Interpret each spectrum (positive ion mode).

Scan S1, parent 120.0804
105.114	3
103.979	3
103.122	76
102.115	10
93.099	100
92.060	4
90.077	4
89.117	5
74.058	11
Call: Best ion formula, uncertain: C8H10N+. This scan alone may not settle the call. Much of the strong signal is not assigned to this ion. It comes off at 8.2 min.

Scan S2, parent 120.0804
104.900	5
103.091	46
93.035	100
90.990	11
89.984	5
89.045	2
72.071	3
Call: Best ion formula, uncertain: C8H10N+. This scan alone may not settle the call. Much of the strong signal is not assigned to this ion. It comes off at 8.3 min.

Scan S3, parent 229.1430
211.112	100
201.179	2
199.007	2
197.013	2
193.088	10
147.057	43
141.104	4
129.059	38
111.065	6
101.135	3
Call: The ion is C12H21O4+. This scan alone may not settle the call. Much of the strong signal is not assigned to this ion. It comes off at 8.2 min.

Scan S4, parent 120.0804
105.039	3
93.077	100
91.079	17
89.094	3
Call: Best ion formula, uncertain: C8H10N+. This scan alone may not settle the call. Much of the strong signal is not assigned to this ion. It comes off at 8.2 min.

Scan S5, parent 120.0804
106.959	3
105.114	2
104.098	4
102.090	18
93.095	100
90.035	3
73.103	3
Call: Best ion formula, uncertain: C8H10N+. This scan alone may not settle the call. Much of the strong signal is not assigned to this ion. It comes off at 8.3 min.

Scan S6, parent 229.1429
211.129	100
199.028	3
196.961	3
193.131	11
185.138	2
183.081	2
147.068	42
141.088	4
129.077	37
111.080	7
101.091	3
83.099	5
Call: Best ion formula, uncertain: C12H21O4+. This scan alone may not settle the call. It comes off at 8.2 min.

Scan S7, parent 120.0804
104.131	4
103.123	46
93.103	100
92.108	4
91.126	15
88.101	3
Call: Best ion formula, uncertain: C8H10N+. This scan alone may not settle the call. Much of the strong signal is not assigned to this ion. It comes off at 8.2 min.

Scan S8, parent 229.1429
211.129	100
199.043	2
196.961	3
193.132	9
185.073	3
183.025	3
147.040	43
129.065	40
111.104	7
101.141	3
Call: Best ion formula, uncertain: C12H21O4+. This scan alone may not settle the call. It comes off at 8.3 min.

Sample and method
Instrument: LTQ Orbitrap Velos (Thermo Scientific)
Run type: pooled QC
Title: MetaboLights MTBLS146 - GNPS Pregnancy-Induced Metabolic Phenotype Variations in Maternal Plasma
Tags: Homo sapiens
Repository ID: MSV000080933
